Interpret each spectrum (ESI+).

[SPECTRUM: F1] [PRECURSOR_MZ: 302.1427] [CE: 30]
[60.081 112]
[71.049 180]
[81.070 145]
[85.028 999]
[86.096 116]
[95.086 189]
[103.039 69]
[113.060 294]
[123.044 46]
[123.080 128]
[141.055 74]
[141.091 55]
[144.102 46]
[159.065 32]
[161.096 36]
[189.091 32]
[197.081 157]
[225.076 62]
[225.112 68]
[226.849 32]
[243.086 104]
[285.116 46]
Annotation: C13H21N2O6+; most likely C13H20N2O6 as [M+H]+. No structure assigned. The selected precursor is its M+1 isotope peak.

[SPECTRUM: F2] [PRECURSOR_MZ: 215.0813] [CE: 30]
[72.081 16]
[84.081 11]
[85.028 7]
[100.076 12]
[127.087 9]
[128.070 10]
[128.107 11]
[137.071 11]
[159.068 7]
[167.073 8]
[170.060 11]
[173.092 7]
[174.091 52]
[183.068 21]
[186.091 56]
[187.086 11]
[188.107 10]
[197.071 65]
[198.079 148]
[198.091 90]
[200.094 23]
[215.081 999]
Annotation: C12H11N2O2+; most likely C12H10N2O2 as [M+H]+. No structure assigned.

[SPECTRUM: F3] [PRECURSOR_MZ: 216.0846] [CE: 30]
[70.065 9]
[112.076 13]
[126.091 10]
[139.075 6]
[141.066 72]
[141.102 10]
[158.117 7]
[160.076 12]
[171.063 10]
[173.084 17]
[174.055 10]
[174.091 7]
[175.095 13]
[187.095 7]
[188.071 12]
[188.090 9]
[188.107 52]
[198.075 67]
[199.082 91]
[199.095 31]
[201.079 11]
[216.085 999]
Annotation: Tentative composition C12H11N2O2+. The selected precursor is its M+1 isotope peak.

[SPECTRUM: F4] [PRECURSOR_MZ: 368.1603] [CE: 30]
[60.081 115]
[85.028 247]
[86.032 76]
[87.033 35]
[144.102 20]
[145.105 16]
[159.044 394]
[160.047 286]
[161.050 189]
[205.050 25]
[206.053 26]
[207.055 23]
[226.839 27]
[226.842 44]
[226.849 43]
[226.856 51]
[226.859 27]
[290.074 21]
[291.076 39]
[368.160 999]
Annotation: Tentative composition C20H22N3O4+.
Peaks: 368.160: C20H22N3O4+ (precursor) | 291.076: C17H11N2O3+ | 207.055: C13H7N2O+ | 205.050: C11H9O4+ | 159.044: C10H7O2+ | 144.102: C7H14NO2+ | 85.028: C4H5O2+ | 60.081: C3H10N+

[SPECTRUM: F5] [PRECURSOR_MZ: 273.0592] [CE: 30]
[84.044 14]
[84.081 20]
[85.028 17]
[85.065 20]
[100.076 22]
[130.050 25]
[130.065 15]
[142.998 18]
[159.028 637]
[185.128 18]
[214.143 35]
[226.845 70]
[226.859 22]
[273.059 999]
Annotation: Ranked ion formulas (unconfirmed): C10H10N4NaO4+ (72% of fragment height).

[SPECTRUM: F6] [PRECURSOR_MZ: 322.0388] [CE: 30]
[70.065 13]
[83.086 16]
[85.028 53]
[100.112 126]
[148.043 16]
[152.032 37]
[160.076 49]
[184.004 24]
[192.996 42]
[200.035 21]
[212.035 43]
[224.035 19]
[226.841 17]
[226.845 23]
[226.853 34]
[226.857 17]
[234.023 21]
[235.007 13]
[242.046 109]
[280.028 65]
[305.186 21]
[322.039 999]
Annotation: C9H17NNaO6S2+; most likely C9H17NO6S2 as [M+Na]+. No structure assigned. This ion alone may not settle the call.
Peaks: 322.039: C9H17NNaO6S2+ (precursor) | 280.028: C7H15NNaO5S2+ | 242.046: C8H13NNaO4S+ | 235.007: C6H12NaO4S2+ | 234.023: C6H13NNaO3S2+ | 212.035: C7H11NNaO3S+ | 200.035: C6H11NNaO3S+ | 192.996: C4H10NaO3S2+ | 184.004: C5H7NNaO3S+ | 152.032: C5H7NNaO3+ | 148.043: C5H10NO2S+ | 100.112: C6H14N+ | 85.028: C4H5O2+ | 83.086: C6H11+ | 70.065: C4H8N+

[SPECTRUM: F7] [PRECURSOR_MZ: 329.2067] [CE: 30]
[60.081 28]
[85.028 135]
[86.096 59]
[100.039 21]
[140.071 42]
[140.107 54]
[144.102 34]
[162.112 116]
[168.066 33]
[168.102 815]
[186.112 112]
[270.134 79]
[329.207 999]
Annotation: C16H29N2O5+; most likely C16H28N2O5 as [M+H]+. No structure assigned.
Chance of each structure for C16H28N2O5 [M+H]+: C[N+](C)(C)CC(CC(=O)[O-])OC(=O)CCC(=O)N1CCCCC1 (in silico) 0.18 | other 0.82
Peaks: 329.207: C16H29N2O5+ (precursor) | 270.134: C13H20NO5+ | 186.112: C9H16NO3+ | 168.102: C9H14NO2+ | 168.066: C8H10NO3+ | 162.112: C7H16NO3+ | 144.102: C7H14NO2+ | 140.107: C8H14NO+ | 140.071: C7H10NO2+ | 86.096: C5H12N+ | 85.028: C4H5O2+

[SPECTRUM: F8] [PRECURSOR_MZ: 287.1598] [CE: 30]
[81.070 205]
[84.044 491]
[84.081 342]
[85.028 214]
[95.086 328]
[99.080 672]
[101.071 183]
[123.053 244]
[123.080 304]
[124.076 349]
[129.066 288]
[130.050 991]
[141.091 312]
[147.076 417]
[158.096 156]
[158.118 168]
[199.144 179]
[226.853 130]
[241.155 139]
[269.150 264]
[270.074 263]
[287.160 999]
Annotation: C13H23N2O5+; most likely C13H22N2O5 as [M+H]+. No structure assigned.
Peaks: 287.160: C13H23N2O5+ (precursor) | 269.150: C13H21N2O4+ | 241.155: C12H21N2O3+ | 199.144: C10H19N2O2+ | 158.118: C8H16NO2+ | 158.096: C11H12N+ | 147.076: C5H11N2O3+ | 141.091: C8H13O2+ | 130.050: C5H8NO3+ | 129.066: C5H9N2O2+ | 124.076: C7H10NO+ | 123.080: C8H11O+ | 101.071: C4H9N2O+ | 99.080: C6H11O+ | 95.086: C7H11+ | 85.028: C4H5O2+ | 84.081: C5H10N+ | 84.044: C4H6NO+ | 81.070: C6H9+

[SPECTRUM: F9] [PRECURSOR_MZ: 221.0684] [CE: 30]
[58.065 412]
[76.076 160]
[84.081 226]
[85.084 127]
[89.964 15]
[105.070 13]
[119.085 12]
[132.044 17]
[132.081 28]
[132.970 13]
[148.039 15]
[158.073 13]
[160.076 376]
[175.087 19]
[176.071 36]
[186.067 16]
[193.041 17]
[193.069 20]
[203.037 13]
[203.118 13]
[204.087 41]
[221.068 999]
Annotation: Low-mass fragments fit 84.081 C5H10N+, 76.076 C3H10NO+, 58.065 C3H8N+. Ranked ion formulas (unconfirmed): C7H14N2O4P+ (66% of fragment height).

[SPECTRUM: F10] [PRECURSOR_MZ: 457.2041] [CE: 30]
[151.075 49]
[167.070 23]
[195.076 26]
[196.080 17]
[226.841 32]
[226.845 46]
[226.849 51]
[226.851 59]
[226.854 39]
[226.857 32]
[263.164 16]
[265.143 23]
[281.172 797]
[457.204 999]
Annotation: Tentative composition C20H34NaO10+.
Peaks: 457.204: C20H34NaO10+ (precursor) | 281.172: C14H26NaO4+ | 151.075: C9H11O2+

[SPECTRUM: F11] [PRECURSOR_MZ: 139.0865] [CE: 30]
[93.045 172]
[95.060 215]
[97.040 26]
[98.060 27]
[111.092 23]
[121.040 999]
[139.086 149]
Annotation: Ion formula C7H11N2O+; adduct and structure open. This ion alone may not settle the call.

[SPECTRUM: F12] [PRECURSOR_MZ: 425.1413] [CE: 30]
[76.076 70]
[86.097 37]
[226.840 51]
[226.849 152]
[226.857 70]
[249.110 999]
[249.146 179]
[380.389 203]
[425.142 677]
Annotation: Tentative composition C18H26NaO10+.
Peaks: 425.142: C18H26NaO10+ (precursor) | 249.146: C13H22NaO3+ | 249.110: C12H18NaO4+

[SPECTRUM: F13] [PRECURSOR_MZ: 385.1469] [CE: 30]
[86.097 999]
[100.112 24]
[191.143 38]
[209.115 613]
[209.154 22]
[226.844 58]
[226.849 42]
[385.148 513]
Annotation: Precursor loses C6H8O6 to 209.115. Low-mass fragments fit 86.097 C5H12N+.

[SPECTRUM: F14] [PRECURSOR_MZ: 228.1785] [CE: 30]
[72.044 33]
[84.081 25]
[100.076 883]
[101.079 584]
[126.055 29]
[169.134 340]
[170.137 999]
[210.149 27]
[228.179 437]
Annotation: Ion formula C12H23N2O2+; adduct and structure open. The selected precursor is its M+1 isotope peak.

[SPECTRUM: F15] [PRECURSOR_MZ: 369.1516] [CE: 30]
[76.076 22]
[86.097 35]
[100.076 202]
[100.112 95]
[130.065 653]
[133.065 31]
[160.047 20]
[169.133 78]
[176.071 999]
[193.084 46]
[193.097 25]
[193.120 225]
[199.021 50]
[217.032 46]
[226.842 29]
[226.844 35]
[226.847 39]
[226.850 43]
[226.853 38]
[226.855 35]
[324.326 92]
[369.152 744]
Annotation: Tentative composition C16H26NaO8+. This spectrum alone may not be enough to confirm it. Some main peaks are unassigned, so the spectrum may be mixed.

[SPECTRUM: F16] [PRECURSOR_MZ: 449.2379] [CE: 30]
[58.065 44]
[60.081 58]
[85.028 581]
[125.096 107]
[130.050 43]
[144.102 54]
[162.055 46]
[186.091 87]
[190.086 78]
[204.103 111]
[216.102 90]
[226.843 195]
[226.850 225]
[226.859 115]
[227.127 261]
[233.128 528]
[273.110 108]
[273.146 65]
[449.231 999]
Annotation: Low-mass fragments fit 144.102 C7H14NO2+, 130.050 C5H8NO3+, 125.096 C8H13O+, 85.028 C4H5O2+, 60.081 C3H10N+, 58.065 C3H8N+.

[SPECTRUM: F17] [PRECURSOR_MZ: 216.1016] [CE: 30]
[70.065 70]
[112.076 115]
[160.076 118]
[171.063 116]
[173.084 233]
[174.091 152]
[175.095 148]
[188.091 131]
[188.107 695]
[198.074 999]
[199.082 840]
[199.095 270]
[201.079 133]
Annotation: Tentative composition C13H14NO2+. This ion alone may not settle the call.

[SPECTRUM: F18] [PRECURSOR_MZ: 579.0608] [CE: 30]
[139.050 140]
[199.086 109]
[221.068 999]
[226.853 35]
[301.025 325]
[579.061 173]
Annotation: Low-mass fragments fit 139.050 C6H7N2O2+. Ranked ion formulas (unconfirmed): C16H25N2O17P2+ (93% of fragment height).

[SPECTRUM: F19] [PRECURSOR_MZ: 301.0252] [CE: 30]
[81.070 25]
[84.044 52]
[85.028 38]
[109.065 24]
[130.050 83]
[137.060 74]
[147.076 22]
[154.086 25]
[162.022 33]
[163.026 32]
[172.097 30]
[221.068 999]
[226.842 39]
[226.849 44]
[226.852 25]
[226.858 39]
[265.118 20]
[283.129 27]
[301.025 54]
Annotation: Precursor loses SO3 to 221.068. Low-mass fragments fit 130.050 C5H8NO3+, 84.044 C4H6NO+. Ranked ion formulas (unconfirmed): C7H14N2O7PS+ (62% of fragment height).

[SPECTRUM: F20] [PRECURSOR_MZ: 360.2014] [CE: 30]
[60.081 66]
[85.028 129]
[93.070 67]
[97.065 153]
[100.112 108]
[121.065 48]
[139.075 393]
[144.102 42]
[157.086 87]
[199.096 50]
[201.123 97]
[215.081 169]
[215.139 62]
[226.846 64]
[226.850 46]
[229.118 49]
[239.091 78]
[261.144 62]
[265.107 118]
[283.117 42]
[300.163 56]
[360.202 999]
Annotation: C17H30NO7+; most likely C17H29NO7 as [M+H]+. No structure assigned. Class: Fatty Acyls.
Chance of each structure for C17H29NO7 [M+H]+: C[N+](C)(C)CC(CC(=O)[O-])OC(=O)CC1CCC(CCCC(=O)O)O1 (in silico) 0.11 | other 0.89
Peaks: 360.202: C17H30NO7+ (precursor) | 283.117: C14H19O6+ | 265.107: C14H17O5+ | 199.096: C10H15O4+ | 157.086: C8H13O3+ | 144.102: C7H14NO2+ | 139.075: C8H11O2+ | 121.065: C8H9O+ | 100.112: C6H14N+ | 97.065: C6H9O+ | 93.070: C7H9+ | 85.028: C4H5O2+ | 60.081: C3H10N+

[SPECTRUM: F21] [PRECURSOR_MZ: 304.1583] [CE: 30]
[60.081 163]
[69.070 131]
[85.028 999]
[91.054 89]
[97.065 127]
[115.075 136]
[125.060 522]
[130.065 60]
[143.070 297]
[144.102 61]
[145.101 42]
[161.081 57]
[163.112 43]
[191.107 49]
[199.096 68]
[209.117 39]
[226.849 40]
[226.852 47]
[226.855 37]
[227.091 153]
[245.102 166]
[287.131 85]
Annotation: Low-mass fragments fit 161.081 C7H13O4+, 144.102 C7H14NO2+, 143.070 C7H11O3+, 130.065 C9H8N+, 125.060 C7H9O2+, 115.075 C6H11O2+, 97.065 C6H9O+, 91.054 C7H7+, 85.028 C4H5O2+, 69.070 C5H9+, 60.081 C3H10N+. Ranked ion formulas (unconfirmed): C14H26NO4S+ (83% of fragment height).

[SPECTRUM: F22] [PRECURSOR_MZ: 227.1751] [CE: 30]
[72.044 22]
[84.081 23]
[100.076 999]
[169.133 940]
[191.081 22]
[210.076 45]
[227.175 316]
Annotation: C12H23N2O2+; most likely C12H22N2O2 as [M+H]+. No structure assigned.
Peaks: 227.175: C12H23N2O2+ (precursor) | 169.133: C9H17N2O+ | 100.076: C5H10NO+
